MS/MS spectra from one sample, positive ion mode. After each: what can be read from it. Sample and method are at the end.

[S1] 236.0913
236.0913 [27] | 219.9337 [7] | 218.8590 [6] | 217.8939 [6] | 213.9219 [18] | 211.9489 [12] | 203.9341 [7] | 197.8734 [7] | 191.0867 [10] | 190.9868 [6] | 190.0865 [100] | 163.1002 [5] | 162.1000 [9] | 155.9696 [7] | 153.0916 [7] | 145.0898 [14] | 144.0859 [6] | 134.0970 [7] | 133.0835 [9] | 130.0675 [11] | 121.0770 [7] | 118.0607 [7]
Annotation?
Tentative composition C12H14NO4+. Estimated probability 0.79. It comes off at 111 s.

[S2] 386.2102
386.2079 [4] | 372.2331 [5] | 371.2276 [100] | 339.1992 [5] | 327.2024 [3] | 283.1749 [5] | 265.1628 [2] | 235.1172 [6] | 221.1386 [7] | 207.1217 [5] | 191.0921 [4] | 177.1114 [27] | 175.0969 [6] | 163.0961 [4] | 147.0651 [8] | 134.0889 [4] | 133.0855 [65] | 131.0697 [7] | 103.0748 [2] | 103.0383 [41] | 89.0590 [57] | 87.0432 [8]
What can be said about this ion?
Probably not a sample metabolite as such: magnesium adduct ion, MgC13H34N2O9+. Estimated probability 0.74. It comes off at 154 s.

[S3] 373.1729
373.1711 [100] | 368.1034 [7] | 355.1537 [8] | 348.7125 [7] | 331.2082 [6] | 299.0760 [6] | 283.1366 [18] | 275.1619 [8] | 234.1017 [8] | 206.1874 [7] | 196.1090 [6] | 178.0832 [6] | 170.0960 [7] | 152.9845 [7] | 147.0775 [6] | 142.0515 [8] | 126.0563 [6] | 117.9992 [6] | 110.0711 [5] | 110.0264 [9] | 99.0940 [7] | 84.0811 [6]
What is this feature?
Fragments with one fitting formula: 170.0960 C12H12N+, 84.0811 C5H10N+. Often a marker: 84.0811 (lysine or pipecolate immonium); isomers are possible. It comes off at 129 s.

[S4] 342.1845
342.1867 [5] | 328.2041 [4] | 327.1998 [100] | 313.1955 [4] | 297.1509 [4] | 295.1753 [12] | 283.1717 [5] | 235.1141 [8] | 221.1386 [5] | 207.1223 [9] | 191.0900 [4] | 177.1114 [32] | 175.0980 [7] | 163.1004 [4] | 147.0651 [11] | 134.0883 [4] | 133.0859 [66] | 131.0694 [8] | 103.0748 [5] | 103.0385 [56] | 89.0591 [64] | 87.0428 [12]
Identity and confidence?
Probably not a sample metabolite as such: magnesium adduct ion, MgC18H28N3S+. Estimated probability 0.64. It comes off at 146 s.

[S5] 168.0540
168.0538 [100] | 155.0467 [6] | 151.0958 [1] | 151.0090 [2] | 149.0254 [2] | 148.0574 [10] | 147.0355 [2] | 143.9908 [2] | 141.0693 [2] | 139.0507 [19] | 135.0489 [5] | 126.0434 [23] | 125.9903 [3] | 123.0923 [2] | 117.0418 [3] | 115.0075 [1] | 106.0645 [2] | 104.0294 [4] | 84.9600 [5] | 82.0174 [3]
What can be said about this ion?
Neutral losses: C2H2O to 126.0434. It comes off at 137 s.

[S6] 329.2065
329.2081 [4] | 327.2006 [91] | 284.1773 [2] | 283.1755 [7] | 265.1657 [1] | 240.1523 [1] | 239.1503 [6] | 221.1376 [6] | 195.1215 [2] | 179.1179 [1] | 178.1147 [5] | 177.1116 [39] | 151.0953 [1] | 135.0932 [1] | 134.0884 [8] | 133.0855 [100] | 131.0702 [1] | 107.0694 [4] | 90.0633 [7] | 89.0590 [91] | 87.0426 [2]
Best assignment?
Fragments with one fitting formula: 133.0855 C6H13O3+, 89.0590 C4H9O2+. Often a marker: 133.0855 (polyethylene glycol unit), 89.0590 (polyethylene glycol unit); isomers are possible. It comes off at 144 s.

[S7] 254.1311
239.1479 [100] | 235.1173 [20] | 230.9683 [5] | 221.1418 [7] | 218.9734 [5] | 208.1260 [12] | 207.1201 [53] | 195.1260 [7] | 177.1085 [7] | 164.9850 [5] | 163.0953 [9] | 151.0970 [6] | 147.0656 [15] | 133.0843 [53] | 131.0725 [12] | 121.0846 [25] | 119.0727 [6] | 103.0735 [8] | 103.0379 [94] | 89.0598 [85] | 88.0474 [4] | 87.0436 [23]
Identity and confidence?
Unknown. It comes off at 119 s.

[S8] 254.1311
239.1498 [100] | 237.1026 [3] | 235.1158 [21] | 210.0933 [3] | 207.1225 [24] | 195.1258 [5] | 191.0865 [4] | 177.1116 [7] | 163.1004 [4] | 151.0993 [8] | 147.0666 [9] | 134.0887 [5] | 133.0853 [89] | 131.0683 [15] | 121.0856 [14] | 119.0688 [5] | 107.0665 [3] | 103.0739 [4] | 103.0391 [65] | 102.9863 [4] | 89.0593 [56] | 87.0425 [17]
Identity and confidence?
Unknown. It comes off at 120 s.

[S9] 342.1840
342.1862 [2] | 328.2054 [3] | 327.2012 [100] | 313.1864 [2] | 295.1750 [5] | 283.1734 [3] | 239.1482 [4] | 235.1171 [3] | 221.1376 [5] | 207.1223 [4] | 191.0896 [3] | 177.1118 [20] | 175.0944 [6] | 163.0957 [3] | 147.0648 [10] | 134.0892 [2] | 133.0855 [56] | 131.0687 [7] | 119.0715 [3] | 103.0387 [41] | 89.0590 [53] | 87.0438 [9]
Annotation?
Probably not a sample metabolite as such: magnesium adduct ion, MgC18H28N3S+. Estimated probability 0.64. It comes off at 146 s.

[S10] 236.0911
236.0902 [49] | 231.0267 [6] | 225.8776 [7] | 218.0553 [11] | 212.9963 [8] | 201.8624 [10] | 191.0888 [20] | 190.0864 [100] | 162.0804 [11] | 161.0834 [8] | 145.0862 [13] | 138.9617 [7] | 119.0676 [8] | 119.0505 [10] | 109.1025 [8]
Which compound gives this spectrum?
Ion C12H14NO4+, likely [M+H]+ of C12H13NO4; structure open. Estimated probability 0.76. It comes off at 110 s.

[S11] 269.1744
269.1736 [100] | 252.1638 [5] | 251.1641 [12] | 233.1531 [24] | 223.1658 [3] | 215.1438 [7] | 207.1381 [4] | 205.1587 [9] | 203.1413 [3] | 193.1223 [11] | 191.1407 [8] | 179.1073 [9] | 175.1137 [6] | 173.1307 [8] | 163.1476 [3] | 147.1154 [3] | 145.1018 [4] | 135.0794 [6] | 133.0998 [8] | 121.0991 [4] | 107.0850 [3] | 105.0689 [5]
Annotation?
Ion formula C15H25O4+; adduct and structure open. A better scan would help confirm this. Estimated probability 0.98. It comes off at 150 s.

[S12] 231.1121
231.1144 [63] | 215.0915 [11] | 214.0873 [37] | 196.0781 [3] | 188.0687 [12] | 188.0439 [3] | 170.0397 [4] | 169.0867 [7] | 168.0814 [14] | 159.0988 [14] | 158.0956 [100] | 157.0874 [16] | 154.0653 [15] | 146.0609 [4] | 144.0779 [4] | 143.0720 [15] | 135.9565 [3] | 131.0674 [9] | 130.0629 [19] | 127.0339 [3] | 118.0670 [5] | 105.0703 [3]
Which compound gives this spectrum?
Fragments with one fitting formula: 158.0956 C11H12N+, 154.0653 C11H8N+. It comes off at 140 s.

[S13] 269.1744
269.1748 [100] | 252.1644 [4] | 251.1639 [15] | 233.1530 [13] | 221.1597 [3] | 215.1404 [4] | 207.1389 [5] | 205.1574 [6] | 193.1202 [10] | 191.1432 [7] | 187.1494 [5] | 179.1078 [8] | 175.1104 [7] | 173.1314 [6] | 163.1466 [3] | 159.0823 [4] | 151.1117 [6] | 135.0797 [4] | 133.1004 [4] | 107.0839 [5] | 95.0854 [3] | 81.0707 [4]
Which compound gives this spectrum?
Ion C15H25O4+, likely [M+H]+ of C15H24O4; structure open. Estimated probability 0.84. It comes off at 151 s.
Chance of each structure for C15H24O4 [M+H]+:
  Deoxydihydro-artemisinin, CC1CCC2C(C)C(O)OC3OC4(C)CCC1C32O4 (0.10)
  CC1CCC2C(C)COC3OC4(C)CCC1C32OO4 (0.03)
  not listed (0.87)

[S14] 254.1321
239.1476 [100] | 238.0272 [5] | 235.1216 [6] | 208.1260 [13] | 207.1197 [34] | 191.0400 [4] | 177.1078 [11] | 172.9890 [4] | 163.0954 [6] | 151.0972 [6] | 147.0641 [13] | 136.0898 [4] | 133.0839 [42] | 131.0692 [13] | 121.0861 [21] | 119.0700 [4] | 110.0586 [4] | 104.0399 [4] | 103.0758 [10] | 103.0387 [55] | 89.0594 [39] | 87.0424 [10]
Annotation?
No confident match or formula. It comes off at 118 s.

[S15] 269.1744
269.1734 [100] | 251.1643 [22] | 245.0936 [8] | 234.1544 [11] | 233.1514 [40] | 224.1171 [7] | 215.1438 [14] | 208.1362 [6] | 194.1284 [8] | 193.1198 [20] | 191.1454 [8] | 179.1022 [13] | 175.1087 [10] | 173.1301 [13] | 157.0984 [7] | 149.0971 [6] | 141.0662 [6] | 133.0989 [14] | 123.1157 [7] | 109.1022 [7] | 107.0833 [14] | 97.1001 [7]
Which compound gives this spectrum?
Ion formula C15H25O4+; adduct and structure open. It comes off at 149 s.

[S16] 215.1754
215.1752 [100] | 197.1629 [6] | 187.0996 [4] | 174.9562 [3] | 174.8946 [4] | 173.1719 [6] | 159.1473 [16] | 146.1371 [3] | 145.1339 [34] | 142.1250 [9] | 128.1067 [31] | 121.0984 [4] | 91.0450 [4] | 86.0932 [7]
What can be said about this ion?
Ion C11H23N2O2+, likely [M+H]+ of C11H22N2O2; structure open. Class: Carboxylic acids and derivatives. A better scan would help confirm this. Estimated probability 0.93. It comes off at 147 s.
Chance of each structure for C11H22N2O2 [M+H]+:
  CCCC(=O)NCCCCCNC(C)=O (in silico) (0.18)
  not listed (0.82)

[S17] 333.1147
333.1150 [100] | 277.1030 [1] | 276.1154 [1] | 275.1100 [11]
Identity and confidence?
Tentative composition C12H22NaO9+. Estimated probability 0.69. It comes off at 138 s.

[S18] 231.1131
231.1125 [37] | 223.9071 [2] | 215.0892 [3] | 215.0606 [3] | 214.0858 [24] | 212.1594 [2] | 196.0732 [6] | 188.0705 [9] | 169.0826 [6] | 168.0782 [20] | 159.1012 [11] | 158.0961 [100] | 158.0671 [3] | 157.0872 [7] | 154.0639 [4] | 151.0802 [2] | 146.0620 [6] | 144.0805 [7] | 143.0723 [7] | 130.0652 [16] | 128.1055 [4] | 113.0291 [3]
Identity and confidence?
[M+H]+ of C13H14N2O2, probably Tetrahydroharman-3-carboxylic acid, CC1NC(C(=O)O)Cc2c1[nH]c1ccccc21. Class: Harmala alkaloids. A better scan would help confirm this. Estimated probability 0.80. It comes off at 137 s.
Chance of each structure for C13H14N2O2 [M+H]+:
  Tetrahydroharman-3-carboxylic acid, CC1NC(C(=O)O)Cc2c1[nH]c1ccccc21 (0.80)
  not listed (0.20)

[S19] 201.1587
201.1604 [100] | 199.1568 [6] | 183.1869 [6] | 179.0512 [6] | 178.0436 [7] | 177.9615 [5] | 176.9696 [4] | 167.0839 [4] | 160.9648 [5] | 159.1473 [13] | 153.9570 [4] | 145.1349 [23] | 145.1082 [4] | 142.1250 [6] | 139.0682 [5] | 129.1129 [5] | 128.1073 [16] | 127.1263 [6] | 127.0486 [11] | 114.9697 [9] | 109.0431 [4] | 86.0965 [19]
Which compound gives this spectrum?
Tentative composition C10H21N2O2+. It comes off at 126 s.

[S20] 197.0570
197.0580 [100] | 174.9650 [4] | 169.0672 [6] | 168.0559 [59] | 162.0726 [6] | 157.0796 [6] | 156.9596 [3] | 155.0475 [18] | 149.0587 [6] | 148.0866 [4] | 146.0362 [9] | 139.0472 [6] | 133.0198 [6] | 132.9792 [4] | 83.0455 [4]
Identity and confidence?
Tentative composition C11H10NaO2+. This ion alone may not settle the call. It comes off at 148 s.

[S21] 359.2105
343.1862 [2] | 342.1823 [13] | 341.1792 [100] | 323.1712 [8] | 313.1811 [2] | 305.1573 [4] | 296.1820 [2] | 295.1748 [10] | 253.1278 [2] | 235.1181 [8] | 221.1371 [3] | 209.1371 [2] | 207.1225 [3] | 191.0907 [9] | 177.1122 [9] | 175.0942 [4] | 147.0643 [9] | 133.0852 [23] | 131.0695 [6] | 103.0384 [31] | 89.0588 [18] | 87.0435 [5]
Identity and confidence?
Probably not a sample metabolite as such: magnesium adduct ion, MgC17H35O4S+. Estimated probability 0.81. It comes off at 146 s.

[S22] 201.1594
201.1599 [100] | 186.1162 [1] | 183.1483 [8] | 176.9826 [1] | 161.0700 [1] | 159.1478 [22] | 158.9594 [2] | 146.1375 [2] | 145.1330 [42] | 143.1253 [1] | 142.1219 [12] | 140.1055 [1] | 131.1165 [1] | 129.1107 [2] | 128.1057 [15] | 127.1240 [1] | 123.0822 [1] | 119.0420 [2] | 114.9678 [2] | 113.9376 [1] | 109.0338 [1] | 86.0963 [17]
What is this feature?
Ion C10H21N2O2+, likely [M+H]+ of C10H20N2O2; structure open. Class: Carboxylic acids and derivatives. A better scan would help confirm this. Estimated probability 0.91. It comes off at 127 s.
Chance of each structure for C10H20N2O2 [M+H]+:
  CCC(=O)NCCCCCNC(C)=O (in silico) (0.10)
  not listed (0.90)

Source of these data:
Organism or sample type: Homo sapiens
Mass spectrometer: maXis
Study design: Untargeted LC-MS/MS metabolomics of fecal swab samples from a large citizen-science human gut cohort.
Material: feces
Extract: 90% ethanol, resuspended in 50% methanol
Clinical group: unhealthy (not otherwise specified)
Project: AmericanGut3K dataset
